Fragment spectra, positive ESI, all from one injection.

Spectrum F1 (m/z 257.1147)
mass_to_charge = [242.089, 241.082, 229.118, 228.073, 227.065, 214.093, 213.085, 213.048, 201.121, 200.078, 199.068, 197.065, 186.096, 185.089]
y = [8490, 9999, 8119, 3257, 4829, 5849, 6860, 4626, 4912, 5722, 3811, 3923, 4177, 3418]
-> Mass differences fit CO to 229.118. Formula: undetermined. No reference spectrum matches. It comes off at 227 s.

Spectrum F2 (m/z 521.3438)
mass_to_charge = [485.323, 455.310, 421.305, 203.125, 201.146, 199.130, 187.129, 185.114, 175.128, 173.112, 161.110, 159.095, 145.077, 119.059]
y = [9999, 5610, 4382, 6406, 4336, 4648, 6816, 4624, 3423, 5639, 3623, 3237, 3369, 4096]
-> Mass differences fit 2 H2O to 485.323. Formula: undetermined. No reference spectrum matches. It comes off at 227 s.

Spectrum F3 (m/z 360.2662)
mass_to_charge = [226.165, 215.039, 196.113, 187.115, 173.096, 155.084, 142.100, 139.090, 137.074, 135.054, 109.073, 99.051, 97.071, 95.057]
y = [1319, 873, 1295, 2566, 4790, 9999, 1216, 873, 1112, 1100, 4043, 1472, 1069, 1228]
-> Formula: undetermined. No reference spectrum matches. It comes off at 229 s.

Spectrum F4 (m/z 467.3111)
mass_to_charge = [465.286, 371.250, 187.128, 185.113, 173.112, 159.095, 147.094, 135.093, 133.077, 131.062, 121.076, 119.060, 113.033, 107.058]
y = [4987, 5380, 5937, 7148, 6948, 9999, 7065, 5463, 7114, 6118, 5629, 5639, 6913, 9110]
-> By mass alone: 121.076 C7H9N2+. Formula: undetermined. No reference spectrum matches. It comes off at 231 s.

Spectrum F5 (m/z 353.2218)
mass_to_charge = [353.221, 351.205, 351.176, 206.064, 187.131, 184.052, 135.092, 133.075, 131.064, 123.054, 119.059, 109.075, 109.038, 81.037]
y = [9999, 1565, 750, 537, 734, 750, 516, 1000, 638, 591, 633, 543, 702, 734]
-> By mass alone: 135.092 C8H11N2+. Formula: undetermined. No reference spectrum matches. It comes off at 231 s.

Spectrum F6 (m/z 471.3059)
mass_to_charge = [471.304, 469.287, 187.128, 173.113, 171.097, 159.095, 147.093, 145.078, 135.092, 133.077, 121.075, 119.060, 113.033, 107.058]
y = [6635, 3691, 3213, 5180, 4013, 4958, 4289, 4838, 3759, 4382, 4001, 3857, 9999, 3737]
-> By mass alone: 119.060 C7H7N2+. Formula: undetermined. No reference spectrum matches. It comes off at 232 s.

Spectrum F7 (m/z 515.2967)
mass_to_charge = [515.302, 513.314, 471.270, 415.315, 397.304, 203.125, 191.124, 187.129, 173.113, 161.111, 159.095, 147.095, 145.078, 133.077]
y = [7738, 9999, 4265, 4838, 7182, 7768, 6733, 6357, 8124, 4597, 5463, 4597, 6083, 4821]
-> Formula: undetermined. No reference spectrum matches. It comes off at 237 s.

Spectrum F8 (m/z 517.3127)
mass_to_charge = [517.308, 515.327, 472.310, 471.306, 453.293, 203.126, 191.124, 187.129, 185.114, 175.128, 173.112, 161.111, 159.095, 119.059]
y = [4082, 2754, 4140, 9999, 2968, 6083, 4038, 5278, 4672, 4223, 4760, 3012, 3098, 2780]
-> Mass differences fit CH2O2 to 471.306. Formula: undetermined. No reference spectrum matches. It comes off at 243 s.

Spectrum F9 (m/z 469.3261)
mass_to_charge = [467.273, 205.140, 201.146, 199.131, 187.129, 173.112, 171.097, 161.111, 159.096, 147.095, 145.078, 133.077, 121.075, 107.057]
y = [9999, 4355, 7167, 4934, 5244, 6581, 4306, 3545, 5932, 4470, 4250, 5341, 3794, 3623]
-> Formula: undetermined. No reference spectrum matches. It comes off at 244 s.

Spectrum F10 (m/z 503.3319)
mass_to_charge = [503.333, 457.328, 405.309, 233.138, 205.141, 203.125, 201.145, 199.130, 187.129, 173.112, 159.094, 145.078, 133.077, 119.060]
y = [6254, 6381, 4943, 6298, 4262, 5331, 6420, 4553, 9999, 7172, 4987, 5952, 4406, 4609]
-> Formula: undetermined. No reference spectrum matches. It comes off at 249 s.

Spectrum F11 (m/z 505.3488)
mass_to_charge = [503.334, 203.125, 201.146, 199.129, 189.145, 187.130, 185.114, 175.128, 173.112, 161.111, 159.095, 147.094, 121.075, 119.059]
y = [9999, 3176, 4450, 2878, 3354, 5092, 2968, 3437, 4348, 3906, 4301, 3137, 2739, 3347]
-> Formula: undetermined. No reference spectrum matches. It comes off at 255 s.

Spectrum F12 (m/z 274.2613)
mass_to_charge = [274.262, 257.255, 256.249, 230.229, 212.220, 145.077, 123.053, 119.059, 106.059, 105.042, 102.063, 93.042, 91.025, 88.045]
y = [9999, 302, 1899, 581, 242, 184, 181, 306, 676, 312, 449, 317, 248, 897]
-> Formula: undetermined. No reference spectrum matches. It comes off at 255 s.

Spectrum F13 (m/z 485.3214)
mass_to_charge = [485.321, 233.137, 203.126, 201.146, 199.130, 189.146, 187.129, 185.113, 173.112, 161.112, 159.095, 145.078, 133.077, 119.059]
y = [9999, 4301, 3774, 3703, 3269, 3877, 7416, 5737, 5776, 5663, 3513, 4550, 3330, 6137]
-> Formula: undetermined. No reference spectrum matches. It comes off at 257 s.

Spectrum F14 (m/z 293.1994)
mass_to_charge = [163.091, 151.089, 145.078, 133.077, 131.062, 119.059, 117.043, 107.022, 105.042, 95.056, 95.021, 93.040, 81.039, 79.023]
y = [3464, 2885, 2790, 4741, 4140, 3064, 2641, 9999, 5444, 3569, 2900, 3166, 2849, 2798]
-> Formula: undetermined. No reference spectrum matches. It comes off at 264 s.

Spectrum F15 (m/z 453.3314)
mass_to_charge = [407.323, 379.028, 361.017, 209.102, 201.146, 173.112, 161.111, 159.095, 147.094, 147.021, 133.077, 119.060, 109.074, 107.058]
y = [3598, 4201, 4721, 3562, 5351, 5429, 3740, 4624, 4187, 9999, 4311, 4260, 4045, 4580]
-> By mass alone: 119.060 C7H7N2+. Formula: undetermined. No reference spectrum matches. It comes off at 270 s.

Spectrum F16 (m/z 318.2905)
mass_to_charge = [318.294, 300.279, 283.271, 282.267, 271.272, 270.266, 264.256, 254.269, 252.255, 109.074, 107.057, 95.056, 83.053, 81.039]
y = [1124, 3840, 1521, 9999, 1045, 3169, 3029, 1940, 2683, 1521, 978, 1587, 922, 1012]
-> Mass differences fit H2O to 300.279. Formula: undetermined. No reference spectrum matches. It comes off at 281 s.

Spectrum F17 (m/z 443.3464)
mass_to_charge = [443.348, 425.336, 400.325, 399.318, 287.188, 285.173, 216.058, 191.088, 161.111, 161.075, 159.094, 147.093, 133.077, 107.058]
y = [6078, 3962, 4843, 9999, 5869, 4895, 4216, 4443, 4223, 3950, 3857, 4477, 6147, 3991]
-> Formula: undetermined. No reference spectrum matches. It comes off at 288 s.

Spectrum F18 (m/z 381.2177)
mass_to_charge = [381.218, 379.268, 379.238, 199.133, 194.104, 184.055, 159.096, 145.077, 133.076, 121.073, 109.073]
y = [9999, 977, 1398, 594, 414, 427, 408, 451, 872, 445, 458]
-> Ion formula probably C23H29N2O3+. It comes off at 296 s.

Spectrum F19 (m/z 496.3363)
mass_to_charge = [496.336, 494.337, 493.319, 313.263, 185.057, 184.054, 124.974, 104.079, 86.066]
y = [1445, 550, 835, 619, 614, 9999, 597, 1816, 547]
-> Formula candidates: C30H46N3OS+ (30% of fragment height). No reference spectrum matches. It comes off at 301 s.

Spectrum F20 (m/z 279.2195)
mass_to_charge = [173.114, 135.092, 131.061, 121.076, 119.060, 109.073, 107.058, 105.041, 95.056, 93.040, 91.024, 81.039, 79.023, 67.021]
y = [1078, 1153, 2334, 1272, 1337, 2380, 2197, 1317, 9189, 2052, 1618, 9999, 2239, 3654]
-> By mass alone: 135.092 C8H11N2+, 121.076 C7H9N2+. Formula: undetermined. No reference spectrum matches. It comes off at 303 s.

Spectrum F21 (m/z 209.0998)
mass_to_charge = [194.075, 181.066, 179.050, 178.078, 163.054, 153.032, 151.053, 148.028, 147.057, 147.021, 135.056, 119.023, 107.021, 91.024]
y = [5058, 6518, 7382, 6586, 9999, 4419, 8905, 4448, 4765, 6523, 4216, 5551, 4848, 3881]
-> Formula: undetermined. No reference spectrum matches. It comes off at 309 s.

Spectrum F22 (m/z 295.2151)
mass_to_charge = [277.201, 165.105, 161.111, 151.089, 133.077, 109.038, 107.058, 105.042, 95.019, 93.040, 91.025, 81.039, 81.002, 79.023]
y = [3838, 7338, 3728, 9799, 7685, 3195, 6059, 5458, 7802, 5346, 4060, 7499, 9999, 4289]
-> By mass alone: 133.077 C8H9N2+. Formula: undetermined. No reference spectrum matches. It comes off at 314 s.

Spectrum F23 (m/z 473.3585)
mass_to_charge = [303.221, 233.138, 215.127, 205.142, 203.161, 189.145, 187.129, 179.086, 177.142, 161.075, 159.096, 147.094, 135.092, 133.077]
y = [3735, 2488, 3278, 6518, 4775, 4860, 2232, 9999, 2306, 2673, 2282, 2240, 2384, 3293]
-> Formula: undetermined. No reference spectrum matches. It comes off at 314 s.

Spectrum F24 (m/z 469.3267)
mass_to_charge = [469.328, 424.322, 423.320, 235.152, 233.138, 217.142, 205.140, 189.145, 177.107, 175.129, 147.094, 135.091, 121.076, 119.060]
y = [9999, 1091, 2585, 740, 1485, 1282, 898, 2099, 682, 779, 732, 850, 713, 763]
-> Mass differences fit CH2O2 to 423.320. By mass alone: 121.076 C7H9N2+. Formula: undetermined. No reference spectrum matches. It comes off at 323 s.

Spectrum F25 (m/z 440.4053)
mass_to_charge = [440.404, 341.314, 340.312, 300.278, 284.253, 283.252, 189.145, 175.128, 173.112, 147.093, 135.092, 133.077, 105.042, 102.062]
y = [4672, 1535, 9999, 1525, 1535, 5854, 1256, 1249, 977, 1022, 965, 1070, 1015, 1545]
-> By mass alone: 135.092 C8H11N2+. Formula: undetermined. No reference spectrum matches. It comes off at 335 s.

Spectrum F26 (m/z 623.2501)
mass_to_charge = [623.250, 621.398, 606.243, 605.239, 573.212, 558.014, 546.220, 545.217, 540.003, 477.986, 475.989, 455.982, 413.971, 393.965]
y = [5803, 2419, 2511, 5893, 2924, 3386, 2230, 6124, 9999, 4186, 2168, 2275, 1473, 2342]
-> Ion C35H35N4O7+, likely [M+H]+ of C35H34N4O7; structure open. It comes off at 336 s.

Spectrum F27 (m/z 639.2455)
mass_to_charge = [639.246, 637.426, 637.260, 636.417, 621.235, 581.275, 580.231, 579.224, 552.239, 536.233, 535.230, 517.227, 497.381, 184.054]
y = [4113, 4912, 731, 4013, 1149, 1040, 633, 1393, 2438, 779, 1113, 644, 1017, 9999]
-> Ion formula probably C35H35N4O8+. A better scan would help confirm this. Some main peaks are unassigned, so the spectrum may be mixed. It comes off at 337 s.

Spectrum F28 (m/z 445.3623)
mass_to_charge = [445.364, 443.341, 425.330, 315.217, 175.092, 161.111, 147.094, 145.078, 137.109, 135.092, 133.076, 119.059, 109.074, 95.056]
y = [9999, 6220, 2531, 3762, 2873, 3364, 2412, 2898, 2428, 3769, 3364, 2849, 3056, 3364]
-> By mass alone: 135.092 C8H11N2+. Formula: undetermined. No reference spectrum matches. It comes off at 337 s.

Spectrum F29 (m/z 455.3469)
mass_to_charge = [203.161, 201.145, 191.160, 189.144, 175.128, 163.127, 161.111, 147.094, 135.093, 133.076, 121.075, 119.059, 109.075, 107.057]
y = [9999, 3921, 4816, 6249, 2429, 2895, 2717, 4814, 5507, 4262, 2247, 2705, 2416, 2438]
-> By mass alone: 133.076 C8H9N2+. Formula: undetermined. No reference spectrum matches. It comes off at 349 s.

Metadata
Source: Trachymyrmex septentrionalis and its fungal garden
Mass spectrometer: impact HD
Extract: dichloromethane:methanol 2:1
Chamber: bottom
Latitude and longitude as deposited: 35.86 N, 78.76 W
Material: fungus garden
Title: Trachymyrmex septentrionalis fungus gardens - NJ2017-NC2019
Tags: Trachymyrmex septentrionalis, Fungus garden, Fungus-growing ants
